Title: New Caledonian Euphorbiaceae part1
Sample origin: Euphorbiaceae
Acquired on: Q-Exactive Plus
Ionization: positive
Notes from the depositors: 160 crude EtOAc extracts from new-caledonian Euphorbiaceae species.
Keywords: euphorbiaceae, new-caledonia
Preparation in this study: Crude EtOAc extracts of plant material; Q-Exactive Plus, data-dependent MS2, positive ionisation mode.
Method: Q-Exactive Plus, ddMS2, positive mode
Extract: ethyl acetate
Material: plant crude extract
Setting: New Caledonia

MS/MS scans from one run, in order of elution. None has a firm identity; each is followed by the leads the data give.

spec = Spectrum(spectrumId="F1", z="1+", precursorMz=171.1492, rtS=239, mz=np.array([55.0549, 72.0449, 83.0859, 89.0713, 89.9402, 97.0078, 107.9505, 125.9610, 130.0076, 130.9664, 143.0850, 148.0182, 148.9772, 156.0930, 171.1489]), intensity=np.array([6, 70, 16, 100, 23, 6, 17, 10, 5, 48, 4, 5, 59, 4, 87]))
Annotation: By mass alone: 89.0713 C3H9N2O+, 83.0859 C6H11+, 72.0449 C3H6NO+, 55.0549 C4H7+.

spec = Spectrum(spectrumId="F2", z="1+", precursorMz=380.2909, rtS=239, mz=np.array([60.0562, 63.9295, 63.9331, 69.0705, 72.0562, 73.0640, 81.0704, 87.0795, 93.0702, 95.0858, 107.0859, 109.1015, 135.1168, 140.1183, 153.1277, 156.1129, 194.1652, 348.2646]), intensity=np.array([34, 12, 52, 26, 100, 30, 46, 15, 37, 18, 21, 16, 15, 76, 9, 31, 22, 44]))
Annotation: By mass alone: 156.1129 C7H14N3O+, 153.1277 C10H17O+, 140.1183 C7H14N3+, 109.1015 C8H13+, 107.0859 C8H11+, 95.0858 C7H11+, 93.0702 C7H9+, 81.0704 C6H9+, 69.0705 C5H9+.

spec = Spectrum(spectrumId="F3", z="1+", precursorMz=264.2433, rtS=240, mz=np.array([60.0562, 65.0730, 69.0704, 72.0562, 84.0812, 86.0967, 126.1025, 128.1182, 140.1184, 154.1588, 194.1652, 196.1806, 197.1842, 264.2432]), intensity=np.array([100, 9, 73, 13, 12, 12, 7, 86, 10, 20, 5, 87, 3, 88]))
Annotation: By mass alone: 154.1588 C10H20N+, 140.1184 C7H14N3+, 128.1182 C6H14N3+, 126.1025 C6H12N3+, 86.0967 C5H12N+, 84.0812 C5H10N+, 69.0704 C5H9+.

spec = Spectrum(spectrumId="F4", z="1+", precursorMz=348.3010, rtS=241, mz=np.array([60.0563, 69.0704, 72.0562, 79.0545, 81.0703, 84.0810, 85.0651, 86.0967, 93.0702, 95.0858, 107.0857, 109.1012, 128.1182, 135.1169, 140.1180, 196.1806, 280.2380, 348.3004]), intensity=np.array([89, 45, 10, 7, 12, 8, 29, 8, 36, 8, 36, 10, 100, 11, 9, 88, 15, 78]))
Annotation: By mass alone: 140.1180 C7H14N3+, 128.1182 C6H14N3+, 109.1012 C8H13+, 107.0857 C8H11+, 95.0858 C7H11+, 93.0702 C7H9+, 86.0967 C5H12N+, 85.0651 C5H9O+, 84.0810 C5H10N+, 81.0703 C6H9+, 79.0545 C6H7+, 69.0704 C5H9+.

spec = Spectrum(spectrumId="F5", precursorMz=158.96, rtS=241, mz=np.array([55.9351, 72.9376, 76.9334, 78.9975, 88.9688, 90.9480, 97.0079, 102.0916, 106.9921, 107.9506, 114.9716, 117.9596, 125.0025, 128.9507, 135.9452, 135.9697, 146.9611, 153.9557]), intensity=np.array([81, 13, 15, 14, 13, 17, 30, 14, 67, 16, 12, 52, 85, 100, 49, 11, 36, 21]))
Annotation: Likely inorganic or metal-containing ion. (p = 0.80)

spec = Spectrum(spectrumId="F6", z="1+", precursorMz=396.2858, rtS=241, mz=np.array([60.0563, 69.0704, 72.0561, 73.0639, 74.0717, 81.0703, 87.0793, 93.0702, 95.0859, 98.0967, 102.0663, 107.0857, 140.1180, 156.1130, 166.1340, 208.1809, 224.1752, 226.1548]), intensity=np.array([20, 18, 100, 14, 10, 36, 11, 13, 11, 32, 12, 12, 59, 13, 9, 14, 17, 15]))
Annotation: By mass alone: 166.1340 C9H16N3+, 156.1130 C7H14N3O+, 140.1180 C7H14N3+, 107.0857 C8H11+, 102.0663 C3H8N3O+, 98.0967 C6H12N+, 95.0859 C7H11+, 93.0702 C7H9+, 81.0703 C6H9+, 74.0717 C2H8N3+, 69.0704 C5H9+.

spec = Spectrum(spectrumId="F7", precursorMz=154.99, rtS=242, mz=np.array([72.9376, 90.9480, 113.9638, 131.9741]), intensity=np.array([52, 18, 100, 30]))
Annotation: Likely inorganic or metal-containing ion. (p = 0.80)

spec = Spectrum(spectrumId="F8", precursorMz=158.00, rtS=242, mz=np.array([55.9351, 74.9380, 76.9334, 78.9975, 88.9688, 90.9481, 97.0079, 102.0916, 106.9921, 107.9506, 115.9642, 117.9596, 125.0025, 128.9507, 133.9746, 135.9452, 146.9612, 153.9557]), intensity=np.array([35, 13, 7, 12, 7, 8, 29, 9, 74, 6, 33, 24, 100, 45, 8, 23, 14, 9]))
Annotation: Likely inorganic or metal-containing ion. (p = 0.80)

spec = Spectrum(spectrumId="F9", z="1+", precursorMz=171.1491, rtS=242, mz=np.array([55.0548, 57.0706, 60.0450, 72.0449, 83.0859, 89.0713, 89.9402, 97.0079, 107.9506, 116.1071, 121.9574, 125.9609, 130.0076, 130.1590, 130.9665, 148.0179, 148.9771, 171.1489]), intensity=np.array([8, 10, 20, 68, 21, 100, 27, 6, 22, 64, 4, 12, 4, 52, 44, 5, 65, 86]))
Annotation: By mass alone: 116.1071 C6H14NO+, 89.0713 C3H9N2O+, 83.0859 C6H11+, 72.0449 C3H6NO+, 60.0450 C2H6NO+, 57.0706 C4H9+, 55.0548 C4H7+.

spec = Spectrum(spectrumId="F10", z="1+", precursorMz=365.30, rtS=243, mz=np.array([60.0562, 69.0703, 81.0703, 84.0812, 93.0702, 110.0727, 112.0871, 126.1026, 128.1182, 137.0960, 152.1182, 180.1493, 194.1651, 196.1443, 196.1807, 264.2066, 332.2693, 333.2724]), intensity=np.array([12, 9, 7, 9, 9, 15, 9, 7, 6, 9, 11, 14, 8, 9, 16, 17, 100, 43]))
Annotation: By mass alone: 152.1182 C8H14N3+, 128.1182 C6H14N3+, 126.1026 C6H12N3+, 112.0871 C5H10N3+, 93.0702 C7H9+, 84.0812 C5H10N+, 81.0703 C6H9+, 69.0703 C5H9+.

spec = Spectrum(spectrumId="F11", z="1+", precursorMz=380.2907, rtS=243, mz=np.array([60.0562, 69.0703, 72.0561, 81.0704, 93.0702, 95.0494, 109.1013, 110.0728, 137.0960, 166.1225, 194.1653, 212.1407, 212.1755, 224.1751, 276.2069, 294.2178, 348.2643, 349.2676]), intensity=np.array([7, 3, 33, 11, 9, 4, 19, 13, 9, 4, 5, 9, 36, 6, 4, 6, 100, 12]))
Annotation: By mass alone: 109.1013 C8H13+, 93.0702 C7H9+, 81.0704 C6H9+.

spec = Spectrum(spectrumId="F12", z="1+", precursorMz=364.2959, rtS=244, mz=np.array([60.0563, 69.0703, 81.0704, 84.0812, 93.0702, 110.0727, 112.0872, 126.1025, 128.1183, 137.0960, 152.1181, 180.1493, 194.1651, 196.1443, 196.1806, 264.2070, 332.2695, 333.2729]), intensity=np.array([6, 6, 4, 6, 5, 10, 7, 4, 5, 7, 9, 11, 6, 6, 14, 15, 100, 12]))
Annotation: By mass alone: 152.1181 C8H14N3+, 128.1183 C6H14N3+, 112.0872 C5H10N3+, 84.0812 C5H10N+, 69.0703 C5H9+.

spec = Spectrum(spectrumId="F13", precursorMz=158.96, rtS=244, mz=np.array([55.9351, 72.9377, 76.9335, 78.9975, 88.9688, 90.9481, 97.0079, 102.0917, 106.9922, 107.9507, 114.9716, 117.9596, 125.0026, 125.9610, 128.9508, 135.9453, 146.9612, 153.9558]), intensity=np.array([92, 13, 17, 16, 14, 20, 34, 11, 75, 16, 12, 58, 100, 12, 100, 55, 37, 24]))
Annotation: Likely inorganic or metal-containing ion. (p = 0.80)

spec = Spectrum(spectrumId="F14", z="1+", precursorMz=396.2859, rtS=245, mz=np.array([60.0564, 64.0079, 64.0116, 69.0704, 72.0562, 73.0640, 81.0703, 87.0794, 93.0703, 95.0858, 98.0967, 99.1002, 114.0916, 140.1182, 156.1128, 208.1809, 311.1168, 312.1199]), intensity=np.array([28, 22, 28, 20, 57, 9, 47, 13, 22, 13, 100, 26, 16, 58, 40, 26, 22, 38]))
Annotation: By mass alone: 156.1128 C7H14N3O+, 140.1182 C7H14N3+, 114.0916 C6H12NO+, 98.0967 C6H12N+, 95.0858 C7H11+, 93.0703 C7H9+, 81.0703 C6H9+, 69.0704 C5H9+.

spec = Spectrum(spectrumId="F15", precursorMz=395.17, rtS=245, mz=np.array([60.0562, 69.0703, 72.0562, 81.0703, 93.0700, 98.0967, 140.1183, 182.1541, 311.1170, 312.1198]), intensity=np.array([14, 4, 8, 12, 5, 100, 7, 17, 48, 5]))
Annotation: By mass alone: 140.1183 C7H14N3+, 98.0967 C6H12N+, 81.0703 C6H9+.

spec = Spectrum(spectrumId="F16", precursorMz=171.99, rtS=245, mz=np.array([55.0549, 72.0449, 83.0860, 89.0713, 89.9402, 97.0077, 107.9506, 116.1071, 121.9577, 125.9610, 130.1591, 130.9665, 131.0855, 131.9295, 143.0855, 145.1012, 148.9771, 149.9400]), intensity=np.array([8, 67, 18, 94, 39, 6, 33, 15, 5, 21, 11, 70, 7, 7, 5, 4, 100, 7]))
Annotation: Likely inorganic or metal-containing ion. (p = 0.80)

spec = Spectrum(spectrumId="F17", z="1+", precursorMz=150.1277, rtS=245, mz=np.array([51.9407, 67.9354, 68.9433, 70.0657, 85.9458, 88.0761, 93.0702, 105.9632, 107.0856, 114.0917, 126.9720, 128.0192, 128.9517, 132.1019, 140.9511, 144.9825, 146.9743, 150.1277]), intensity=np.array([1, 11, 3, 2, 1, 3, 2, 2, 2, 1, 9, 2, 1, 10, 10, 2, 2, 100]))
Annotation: By mass alone: 107.0856 C8H11+, 93.0702 C7H9+, 70.0657 C4H8N+. Possible markers: 70.0657 (proline immonium).

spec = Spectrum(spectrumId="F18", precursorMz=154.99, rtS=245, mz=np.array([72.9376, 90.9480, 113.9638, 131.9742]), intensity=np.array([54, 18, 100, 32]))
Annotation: Likely inorganic or metal-containing ion. (p = 0.80)

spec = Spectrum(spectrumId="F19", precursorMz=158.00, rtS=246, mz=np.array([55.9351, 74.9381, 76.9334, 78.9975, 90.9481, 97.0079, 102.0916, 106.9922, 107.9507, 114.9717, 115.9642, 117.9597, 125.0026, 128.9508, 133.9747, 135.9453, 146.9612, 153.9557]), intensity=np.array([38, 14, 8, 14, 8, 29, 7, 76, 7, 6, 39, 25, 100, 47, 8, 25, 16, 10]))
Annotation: Likely inorganic or metal-containing ion. (p = 0.80)

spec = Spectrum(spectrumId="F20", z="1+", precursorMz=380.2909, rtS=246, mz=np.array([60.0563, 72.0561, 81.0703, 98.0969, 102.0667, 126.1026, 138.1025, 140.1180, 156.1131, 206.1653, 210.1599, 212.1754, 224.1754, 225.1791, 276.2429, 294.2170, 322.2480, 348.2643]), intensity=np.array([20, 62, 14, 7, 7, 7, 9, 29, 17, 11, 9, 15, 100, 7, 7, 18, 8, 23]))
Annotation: By mass alone: 156.1131 C7H14N3O+, 140.1180 C7H14N3+, 138.1025 C7H12N3+, 126.1026 C6H12N3+, 98.0969 C6H12N+, 81.0703 C6H9+.

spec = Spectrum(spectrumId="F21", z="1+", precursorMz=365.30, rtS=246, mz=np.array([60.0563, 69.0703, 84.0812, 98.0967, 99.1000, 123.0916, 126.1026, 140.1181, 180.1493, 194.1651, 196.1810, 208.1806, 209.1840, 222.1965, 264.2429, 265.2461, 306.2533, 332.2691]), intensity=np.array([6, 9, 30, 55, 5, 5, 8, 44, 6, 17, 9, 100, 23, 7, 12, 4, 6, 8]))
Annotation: Likely formula C21H37N3O2 ([M+H]+, ion C21H38N3O2+). Class: Prenol lipids. What was isolated is the M+1 isotope of that ion. (p = 0.71)

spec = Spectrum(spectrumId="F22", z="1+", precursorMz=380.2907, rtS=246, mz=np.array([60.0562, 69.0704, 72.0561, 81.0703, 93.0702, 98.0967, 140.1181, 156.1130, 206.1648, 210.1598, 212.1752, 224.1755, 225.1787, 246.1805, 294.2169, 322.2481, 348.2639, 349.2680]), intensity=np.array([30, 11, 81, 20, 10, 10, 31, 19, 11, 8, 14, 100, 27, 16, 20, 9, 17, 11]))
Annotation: By mass alone: 156.1130 C7H14N3O+, 140.1181 C7H14N3+, 98.0967 C6H12N+, 93.0702 C7H9+, 81.0703 C6H9+, 69.0704 C5H9+.

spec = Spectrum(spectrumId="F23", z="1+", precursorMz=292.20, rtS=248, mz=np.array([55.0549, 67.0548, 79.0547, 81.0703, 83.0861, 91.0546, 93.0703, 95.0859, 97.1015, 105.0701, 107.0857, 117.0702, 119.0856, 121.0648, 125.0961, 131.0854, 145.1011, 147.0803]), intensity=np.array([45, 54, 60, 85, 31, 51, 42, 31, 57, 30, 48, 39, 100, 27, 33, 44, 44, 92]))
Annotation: Tentative composition C18H27O3+. What was isolated is the M+1 isotope of that ion. (p = 0.87)

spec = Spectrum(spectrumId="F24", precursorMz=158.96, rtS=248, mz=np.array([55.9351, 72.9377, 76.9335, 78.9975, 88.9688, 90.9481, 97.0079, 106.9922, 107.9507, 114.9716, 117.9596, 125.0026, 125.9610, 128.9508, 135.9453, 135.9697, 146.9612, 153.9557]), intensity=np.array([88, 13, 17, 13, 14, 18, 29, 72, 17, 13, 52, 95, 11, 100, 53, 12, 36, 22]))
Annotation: Likely inorganic or metal-containing ion. (p = 0.80)

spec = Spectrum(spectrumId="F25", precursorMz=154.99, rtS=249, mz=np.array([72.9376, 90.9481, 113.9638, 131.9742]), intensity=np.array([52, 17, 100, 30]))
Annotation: Likely inorganic or metal-containing ion. (p = 0.80)
